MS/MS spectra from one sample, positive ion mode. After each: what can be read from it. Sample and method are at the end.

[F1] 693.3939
120.0793,0.03 <C8H10N+>;
147.0771,0.07;
212.1009,0.04;
213.1277,0.03;
217.1301,0.03;
230.1095,0.03;
244.1269,0.08;
245.1197,0.04;
254.1495,0.04;
326.2090,0.03;
397.1939,0.03;
433.2452,0.05;
434.2387,0.03;
493.2566,0.04;
580.3104,0.24;
581.3055,0.12;
582.3267,0.04;
693.3922,1.00 <C35H54N6NaO7+ (precursor)>
-> C35H54N6NaO7+; most likely C35H54N6O7 as [M+Na]+. No structure assigned. Class: Polypeptides. Another ion of the same compound would help confirm this. Observed at 4.9 min.

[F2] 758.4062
171.1116,0.03;
199.1069,0.09 <C9H15N2O3+>;
217.1323,0.18 <C13H17N2O+>;
227.1017,0.25;
229.1169,0.05;
245.1266,0.12 <C14H17N2O2+>;
247.1271,0.04;
268.1646,0.10 <C13H22N3O3+>;
326.1712,0.04;
344.1801,1.00;
345.1836,0.19;
387.2390,0.04;
415.2320,0.04;
471.2214,0.04;
491.2478,0.06;
588.3024,0.37;
589.3054,0.12;
758.4063,0.11 <C37H56N7O10+ (precursor)>
-> C37H56N7O10+; most likely C37H55N7O10 as [M+H]+. No structure assigned. Class: Carboxylic acids and derivatives. Observed at 4.3 min.
Ranked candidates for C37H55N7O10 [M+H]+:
  CC(NC(=O)C(N)C(C)C)C(=O)N1CCCC1C(=O)NC(Cc1ccccc1)C(=O)N1CCCC1C(=O)NC(CCC(=O)O)C(=O)NC(C(=O)O)C(C)C (in silico), p=0.22
  something else, p=0.78

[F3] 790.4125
120.0810,0.08 <C8H10N+>;
136.0755,0.05 <C8H10NO+>;
155.0795,0.10;
217.1332,0.11 <C13H17N2O+>;
229.1552,0.72 <C11H21N2O3+>;
230.1564,0.09;
233.1275,0.15 <C13H17N2O2+>;
240.1736,0.06 <C17H22N+>;
245.1288,0.08 <C14H17N2O2+>;
261.1227,0.21 <C14H17N2O3+>;
270.1373,0.07 <C7H20N5O6+>;
286.1691,0.21 <C8H24N5O6+>;
383.2281,0.69;
384.2378,0.13;
505.2509,0.06;
530.2966,0.19;
627.3573,0.07;
790.4158,1.00 <C41H56N7O9+ (precursor)>
-> [M+H]+ of C41H55N7O9; probably CCC(C)C(NC(=O)C1CCCN1C(=O)CNC(=O)C1CCCN1C(=O)C(Cc1ccccc1)NC(=O)C1CCCN1C(=O)C(N)Cc1ccc(O)cc1)C(=O)O or a near isomer. Observed at 4.8 min.
Ranked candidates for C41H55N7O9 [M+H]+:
  CCC(C)C(NC(=O)C1CCCN1C(=O)CNC(=O)C1CCCN1C(=O)C(Cc1ccccc1)NC(=O)C1CCCN1C(=O)C(N)Cc1ccc(O)cc1)C(=O)O, p=0.70
  something else, p=0.30

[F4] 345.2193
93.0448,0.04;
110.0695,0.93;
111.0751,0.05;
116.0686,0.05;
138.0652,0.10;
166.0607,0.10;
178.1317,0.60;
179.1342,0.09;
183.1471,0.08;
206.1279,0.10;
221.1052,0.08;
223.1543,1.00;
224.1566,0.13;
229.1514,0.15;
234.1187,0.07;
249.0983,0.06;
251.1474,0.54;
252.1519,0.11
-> Reads as magnesium adduct ion (MgC13H34N2O5Na+). Observed at 4.4 min.

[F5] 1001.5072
215.1366,0.03;
230.1122,0.07;
233.1274,0.04 <C13H17N2O2+>;
261.1196,0.04;
337.2244,0.11;
365.2195,0.08;
366.2182,0.03;
505.2465,0.03;
512.2867,0.03;
594.3224,0.31;
595.3254,0.09;
596.3396,0.03;
741.3951,0.05;
772.3997,0.10;
773.4058,0.03;
838.4589,0.03;
984.5074,0.03;
1001.5085,1.00 <C50H69N10O12+ (precursor)>
-> [M+H]+ of C50H68N10O12; a weak lead is CCC(C)C(NC(=O)C1CCCN1C(=O)CNC(=O)C1CCCN1C(=O)C(Cc1ccccc1)NC(=O)C1CCCN1C(=O)C(N)Cc1ccc(O)cc1)C(=O)N1CCCC1C(=O)NC(CC(N)=O)C(=O)O or something close to it. Class: Carboxylic acids and derivatives. Observed at 4.5 min.
Ranked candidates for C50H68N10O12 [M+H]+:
  CCC(C)C(NC(=O)C1CCCN1C(=O)CNC(=O)C1CCCN1C(=O)C(Cc1ccccc1)NC(=O)C1CCCN1C(=O)C(N)Cc1ccc(O)cc1)C(=O)N1CCCC1C(=O)NC(CC(N)=O)C(=O)O, p=0.38
  something else, p=0.62

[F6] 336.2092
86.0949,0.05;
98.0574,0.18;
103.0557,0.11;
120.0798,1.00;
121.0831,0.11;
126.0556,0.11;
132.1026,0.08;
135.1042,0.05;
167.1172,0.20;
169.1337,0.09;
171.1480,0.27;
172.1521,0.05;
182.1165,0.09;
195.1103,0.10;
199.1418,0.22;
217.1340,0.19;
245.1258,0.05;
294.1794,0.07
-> Small ions: 169.1337 C9H17N2O+, 132.1026 C6H14NO2+, 126.0556 C6H8NO2+. Formula candidates: C18H30N3OS+ (score 0.08, explains 49%). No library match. Observed at 4.9 min.

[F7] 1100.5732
217.1310,0.06;
230.1114,0.13;
245.1275,0.06 <C14H17N2O2+>;
263.1374,0.07;
337.2220,0.18;
360.1904,0.05;
365.2159,0.31;
366.2206,0.07;
577.3006,0.05;
594.3239,0.96;
595.3275,0.29;
609.3401,0.15;
610.3448,0.04;
838.4459,0.34;
839.4511,0.17;
871.4729,0.14;
872.4751,0.07;
1100.5784,1.00 <C55H78N11O13+ (precursor)>
-> Composition C55H78N11O13+; not identified further. Class: Carboxylic acids and derivatives. Observed at 4.7 min.

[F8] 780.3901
229.1544,0.04;
243.1347,0.02;
326.2034,0.01;
329.1779,0.04;
341.1788,0.01;
344.1812,0.02;
356.2154,0.01;
409.2233,0.01;
437.2208,0.01;
511.2236,0.01;
530.2958,0.01;
552.2931,0.02;
635.3222,0.03;
663.3068,0.01;
681.2344,0.01;
681.3257,0.20 <C34H45N6O9+ (loss of C3H10NNaO)>;
682.3265,0.06;
780.3922,1.00 <C37H55N7NaO10+ (precursor)>
-> C37H55N7NaO10+; most likely C37H55N7O10 as [M+Na]+. No structure assigned. Class: Carboxylic acids and derivatives. Another ion of the same compound would help confirm this. Observed at 4.4 min.

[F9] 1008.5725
226.1178,0.08 <C10H16N3O3+>;
230.1149,0.14;
325.1906,0.10;
329.1728,0.06;
339.2064,0.12;
438.2668,0.09;
468.2411,0.17;
567.3068,0.26;
568.3080,0.08;
581.3315,0.16;
652.4022,0.11;
680.3984,0.67;
681.4046,0.20;
682.3997,0.07;
779.4593,1.00;
780.4755,0.32;
781.4706,0.12;
1008.5692,0.92 <C46H78N11O14+ (precursor)>
-> [M+H]+ of C46H77N11O14; a weak lead is CCC(C)C(NC(=O)C(CCC(=O)O)NC(=O)C(CC(C)C)NC(=O)C(CCC(N)=O)NC(=O)C1CCCN1C(=O)C(N)C(C)C)C(=O)NC(C(=O)N1CCCC1C(=O)NC(CC(N)=O)C(=O)O)C(C)C or something close to it. Observed at 4.3 min.
Ranked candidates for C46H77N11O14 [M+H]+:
  CCC(C)C(NC(=O)C(CCC(=O)O)NC(=O)C(CC(C)C)NC(=O)C(CCC(N)=O)NC(=O)C1CCCN1C(=O)C(N)C(C)C)C(=O)NC(C(=O)N1CCCC1C(=O)NC(CC(N)=O)C(=O)O)C(C)C, p=0.62
  something else, p=0.38

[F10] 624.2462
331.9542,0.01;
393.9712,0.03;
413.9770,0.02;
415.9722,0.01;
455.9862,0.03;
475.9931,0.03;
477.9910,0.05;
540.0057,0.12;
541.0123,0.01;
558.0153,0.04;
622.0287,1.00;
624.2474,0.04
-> Composition C29H39N5NaO7S+; not identified further. Another ion of the same compound would help confirm this. Much of the strong signal is not assigned to this ion. Observed at 4.8 min.

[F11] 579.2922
132.1006,0.13 <C6H14NO2+>;
141.1043,0.14;
167.0827,0.24;
169.0950,0.20;
183.1447,0.20;
184.1067,0.15 <C8H14N3O2+>;
195.0802,0.11 <C14H11O+>;
212.1019,0.20 <C9H14N3O3+>;
217.1289,0.19 <C8H17N4O3+>;
229.1545,1.00 <C11H21N2O3+>;
230.1574,0.20;
245.1286,0.11 <C14H17N2O2+>;
256.1181,0.14;
263.1375,0.16 <C14H19N2O3+>;
288.1164,0.16 <C11H18N3O6+>;
309.1468,0.15;
402.1857,0.11;
534.2263,0.11
-> Ion formula probably C30H39N6O6+. The call may need more than this one scan. Observed at 4.7 min.

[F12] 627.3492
127.0851,0.05 <C6H11N2O+>;
155.0806,0.26 <C7H11N2O2+>;
217.1318,0.25 <C13H17N2O+>;
218.1347,0.04;
229.1534,0.97 <C11H21N2O3+>;
230.1547,0.10;
245.1267,0.19 <C14H17N2O2+>;
252.1332,0.05 <C12H18N3O3+>;
270.1411,0.06;
286.1744,0.44 <C13H24N3O4+>;
287.1772,0.08;
337.2234,0.06;
383.2262,1.00;
384.2290,0.24;
399.2043,0.05;
530.2971,0.08 <C27H40N5O6+ (loss of C5H7NO)>;
624.0329,0.06;
627.3460,0.22 <C32H47N6O7+ (precursor)>
-> [M+H]+ of C32H46N6O7; probably Isoleucine, L-prolyl-phenylalanyl-prolylglycyl-prolyl-, CCC(C)C(NC(=O)C1CCCN1C(=O)CNC(=O)C1CCCN1C(=O)C(Cc1ccccc1)NC(=O)C1CCCN1)C(=O)O or a near isomer. Class: Polypeptides. Observed at 4.2 min.
Ranked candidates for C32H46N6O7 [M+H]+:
  Isoleucine, L-prolyl-phenylalanyl-prolylglycyl-prolyl-, CCC(C)C(NC(=O)C1CCCN1C(=O)CNC(=O)C1CCCN1C(=O)C(Cc1ccccc1)NC(=O)C1CCCN1)C(=O)O, p=0.71
  CC(C)CC(NC(=O)C1CCCN1C(=O)CNC(=O)C1CCCN1C(=O)C(Cc1ccccc1)NC(=O)C1CCCN1)C(=O)O (in silico), p=0.03
  something else, p=0.26

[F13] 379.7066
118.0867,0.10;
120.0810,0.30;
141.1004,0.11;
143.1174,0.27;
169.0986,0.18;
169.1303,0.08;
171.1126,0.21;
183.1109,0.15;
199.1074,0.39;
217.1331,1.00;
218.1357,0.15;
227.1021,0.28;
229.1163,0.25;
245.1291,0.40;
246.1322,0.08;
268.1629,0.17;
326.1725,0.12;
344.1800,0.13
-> Small ions: 120.0810 C8H10N+, 118.0867 C5H12NO2+. Often a marker: 120.0810 (phenylalanine immonium); isomers are possible. No confident formula. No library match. Observed at 4.4 min.

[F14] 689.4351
110.0690,0.16;
183.1505,0.16;
211.1441,0.28 <C11H19N2O2+>;
223.1537,0.38;
226.1162,0.12;
229.1534,1.00 <C11H21N2O3+>;
230.1561,0.13;
249.0994,0.17;
251.1501,0.43 <C12H19N4O2+>;
252.1520,0.14;
331.1587,0.18;
362.1823,0.15;
395.2277,0.12;
428.2090,0.41 <C18H30N5O7+>;
439.2895,0.22;
461.2881,0.22;
485.2386,0.13 <C25H33N4O6+>;
689.4355,0.34 <C34H57N8O7+ (precursor)>
-> [M+H]+ of C34H56N8O7; a weak lead is CC(C)CC(N)C(=O)NC(Cc1cnc[nH]1)C(=O)NC(CC(C)C)C(=O)N1CCCC1C(=O)NC(CC(C)C)C(=O)N1CCCC1C(=O)O or something close to it. Class: Polypeptides. Observed at 4.4 min.
Ranked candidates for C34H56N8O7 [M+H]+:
  CC(C)CC(N)C(=O)NC(Cc1cnc[nH]1)C(=O)NC(CC(C)C)C(=O)N1CCCC1C(=O)NC(CC(C)C)C(=O)N1CCCC1C(=O)O, p=0.07
  CC(C)CC(NC(=O)C1CCCN1C(=O)C(CC(C)C)NC(=O)C1CCCN1C(=O)C(CC(C)C)NC(=O)C(N)Cc1cnc[nH]1)C(=O)O, p=0.04
  something else, p=0.89

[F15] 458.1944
86.1010,0.05;
110.0584,0.03;
110.0700,0.04 <C5H8N3+>;
120.0788,0.05 <C8H10N+>;
154.0489,0.10 <C7H8NO3+>;
155.0944,0.03;
183.1474,0.13 <C10H19N2O+>;
197.1245,0.06;
202.0529,0.21 <C8H12NO3S+>;
226.1133,0.04;
229.1519,1.00 <C11H21N2O3+>;
230.1561,0.24;
243.1076,0.03;
245.1860,0.03;
263.1284,0.03;
319.1846,0.03;
329.1454,0.03;
360.1956,0.03
-> Ion formula probably C20H32N3O7S+. Observed at 4.6 min.

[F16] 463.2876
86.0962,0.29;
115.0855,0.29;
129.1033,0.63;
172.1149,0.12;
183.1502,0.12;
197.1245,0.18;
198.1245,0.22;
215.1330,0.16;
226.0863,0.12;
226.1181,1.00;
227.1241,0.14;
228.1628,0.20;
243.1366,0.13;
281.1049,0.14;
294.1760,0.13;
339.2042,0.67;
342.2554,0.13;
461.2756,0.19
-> Small ions: 115.0855 C5H11N2O+, 86.0962 C5H12N+. Often a marker: 86.0962 (leucine or isoleucine immonium); isomers are possible. No confident formula. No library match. Observed at 4.2 min.

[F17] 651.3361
139.0836,0.04;
167.0810,0.08 <C8H11N2O2+>;
184.1046,0.16;
195.0730,0.16;
211.1437,0.04 <C11H19N2O2+>;
212.1017,0.41 <C9H14N3O3+>;
213.0979,0.06 <C8H13N4O3+>;
226.1195,0.04;
229.1524,1.00 <C11H21N2O3+>;
230.1566,0.14;
309.1450,0.19;
310.1432,0.04 <C19H20NO3+>;
326.1691,0.08 <C15H24N3O5+>;
326.2113,0.07 <C21H28NO2+>;
343.1921,0.04;
377.2140,0.05;
440.2472,0.13;
441.2590,0.05
-> C30H47N6O10+; most likely C30H46N6O10 as [M+H]+. No structure assigned. This scan alone may not settle the call. Observed at 4.8 min.

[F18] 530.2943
120.0818,0.06;
127.0870,0.19 <C6H11N2O+>;
132.1003,0.03;
141.1026,0.03;
155.0799,0.46 <C7H11N2O2+>;
156.0820,0.04;
183.1519,0.04;
186.1212,0.09 <C8H16N3O2+>;
217.1331,0.03;
219.1362,0.04;
229.1531,1.00 <C11H21N2O3+>;
230.1561,0.09;
256.1264,0.03;
284.1230,0.16 <C12H18N3O5+>;
285.1314,0.04;
302.1478,0.04;
369.2122,0.03;
397.2059,0.05 <C18H29N4O6+>
-> [M+H]+ of C27H39N5O6; a weak lead is CCC(C)C(NC(=O)C1CCCN1C(=O)C(Cc1ccccc1)NC(=O)C1CCCN1C(=O)CN)C(=O)O or something close to it. Class: Polypeptides. Observed at 4.6 min.
Ranked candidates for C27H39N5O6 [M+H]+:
  CCC(C)C(NC(=O)C1CCCN1C(=O)C(Cc1ccccc1)NC(=O)C1CCCN1C(=O)CN)C(=O)O, p=0.29
  CC(C)CC(NC(=O)C1CCCN1C(=O)C(Cc1ccccc1)NC(=O)C1CCCN1C(=O)CN)C(=O)O, p=0.17
  something else, p=0.54

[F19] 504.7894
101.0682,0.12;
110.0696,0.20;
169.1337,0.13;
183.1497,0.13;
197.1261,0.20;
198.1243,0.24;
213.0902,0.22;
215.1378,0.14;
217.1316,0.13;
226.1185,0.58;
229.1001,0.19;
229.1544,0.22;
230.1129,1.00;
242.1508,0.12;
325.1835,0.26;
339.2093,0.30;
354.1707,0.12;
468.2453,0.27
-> Small ions: 169.1337 C9H17N2O+. No confident formula. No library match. Observed at 4.3 min.

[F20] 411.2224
84.0442,0.07 <C4H6NO+>;
102.0544,0.07 <C4H8NO2+>;
127.0837,0.12;
155.0798,0.18 <C7H11N2O2+>;
167.0792,0.23;
169.1323,1.00 <C9H17N2O+>;
170.1348,0.10;
195.0768,0.24;
197.1268,0.33 <C10H17N2O2+>;
213.0850,0.11;
215.1385,0.54;
241.0832,0.11;
255.0949,0.06;
272.1588,0.16;
292.1284,0.07;
338.1330,0.16;
367.2336,0.20;
409.2085,0.08
-> Likely Famitinib, CCN(CC)CCN1CCc2[nH]c(C=C3C(=O)Nc4ccc(F)cc43)c(C)c2C1=O (C23H27FN4O2, [M+H]+). This scan alone may not settle the call. Observed at 4.4 min.
Ranked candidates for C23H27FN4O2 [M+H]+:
  Famitinib, CCN(CC)CCN1CCc2[nH]c(C=C3C(=O)Nc4ccc(F)cc43)c(C)c2C1=O, p=0.78
  something else, p=0.22

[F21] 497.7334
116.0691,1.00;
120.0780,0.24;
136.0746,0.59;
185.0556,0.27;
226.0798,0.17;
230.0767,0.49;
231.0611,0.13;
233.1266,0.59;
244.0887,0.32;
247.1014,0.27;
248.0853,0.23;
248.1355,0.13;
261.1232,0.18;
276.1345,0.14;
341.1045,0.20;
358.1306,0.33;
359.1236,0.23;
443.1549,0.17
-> Small ions: 116.0691 C5H10NO2+. No confident formula. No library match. Observed at 4.6 min.

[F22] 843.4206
215.1375,0.02;
227.1027,0.01;
229.1557,0.02;
230.1170,0.01 <C14H16NO2+>;
344.1841,0.01;
383.2348,0.02;
433.2060,0.01;
447.2168,0.02;
504.2852,0.02;
525.2144,0.01;
603.3527,0.08;
604.3395,0.02;
699.3222,0.01;
744.3600,0.04;
745.3590,0.01;
840.4719,0.01;
841.4421,0.02;
843.4221,1.00 <C38H60N8NaO12+ (precursor)>
-> C38H60N8NaO12+; most likely C38H60N8O12 as [M+Na]+. No structure assigned. Another ion of the same compound would help confirm this. Observed at 4.5 min.

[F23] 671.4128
120.0798,0.05 <C8H10N+>;
126.0536,0.03;
167.1164,0.02;
171.1479,0.04;
195.1117,0.04;
199.1432,0.04 <C10H19N2O2+>;
217.1317,0.08 <C13H17N2O+>;
245.1275,0.11 <C14H17N2O2+>;
246.1297,0.02;
279.1678,0.08 <C15H23N2O3+>;
342.1807,0.05;
360.1906,0.06 <C19H26N3O4+>;
361.1967,0.02;
376.2222,0.21;
377.2257,0.03;
473.2743,1.00 <C25H37N4O5+>;
474.2772,0.27;
475.2789,0.04
-> [M+H]+ of C35H54N6O7; a weak lead is CC(C)CC(NC(=O)C(Cc1ccccc1)NC(=O)C1CCCN1C(=O)C1CCCN1C(=O)C(NC(=O)C(N)C(C)C)C(C)C)C(=O)O or something close to it. Class: Polypeptides. Observed at 4.9 min.
Ranked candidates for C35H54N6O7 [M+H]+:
  CC(C)CC(NC(=O)C(Cc1ccccc1)NC(=O)C1CCCN1C(=O)C1CCCN1C(=O)C(NC(=O)C(N)C(C)C)C(C)C)C(=O)O, p=0.58
  CCC(C)C(NC(=O)C(Cc1ccccc1)NC(=O)C1CCCN1C(=O)C1CCCN1C(=O)C(NC(=O)C(N)C(C)C)C(C)C)C(=O)O (in silico), p=0.05
  something else, p=0.37

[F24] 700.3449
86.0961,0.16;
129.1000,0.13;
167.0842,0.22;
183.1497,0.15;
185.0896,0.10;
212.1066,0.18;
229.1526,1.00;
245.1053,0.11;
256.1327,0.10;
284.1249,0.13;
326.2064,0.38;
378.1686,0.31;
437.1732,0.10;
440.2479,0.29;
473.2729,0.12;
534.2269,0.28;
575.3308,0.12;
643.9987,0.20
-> Small ions: 86.0961 C5H12N+. Often a marker: 86.0961 (leucine or isoleucine immonium); isomers are possible. No confident formula. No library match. Observed at 4.9 min.

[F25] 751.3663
166.0857,0.20 <C9H12NO2+>;
169.1328,0.24 <C9H17N2O+>;
197.1273,0.28 <C10H17N2O2+>;
209.0892,0.18;
233.1264,0.27 <C13H17N2O2+>;
244.1654,0.23 <C11H22N3O3+>;
261.1223,0.66 <C14H17N2O3+>;
263.1386,0.71 <C14H19N2O3+>;
326.1750,0.45 <C20H24NO3+>;
360.1922,0.30;
374.1679,0.21;
461.2438,0.34;
489.2312,0.89;
490.2369,0.32;
588.3040,0.19;
748.3465,0.41;
749.3413,0.19;
751.3657,1.00 <C38H51N6O10+ (precursor)>
-> [M+H]+ of C38H50N6O10; a weak lead is CC(C)C(NC(=O)C1CCCN1C(=O)C(N)Cc1ccc(O)cc1)C(=O)NC(CCC(=O)O)C(=O)N1CCCC1C(=O)NC(Cc1ccccc1)C(=O)O or something close to it. Observed at 4.3 min.
Ranked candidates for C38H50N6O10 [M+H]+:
  CC(C)C(NC(=O)C1CCCN1C(=O)C(N)Cc1ccc(O)cc1)C(=O)NC(CCC(=O)O)C(=O)N1CCCC1C(=O)NC(Cc1ccccc1)C(=O)O, p=0.52
  CC(C)C(NC(=O)C(N)Cc1ccc(O)cc1)C(=O)N1CCCC1C(=O)NC(CCC(=O)O)C(=O)N1CCCC1C(=O)NC(Cc1ccccc1)C(=O)O, p=0.11
  something else, p=0.37

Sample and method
Sample origin: Staphylococcus aureus
Instrument: impact
Method: positive polarity, MS2
Time: 5.25 h
Medium: RPMI + 10% LB
Strain: D592
Project: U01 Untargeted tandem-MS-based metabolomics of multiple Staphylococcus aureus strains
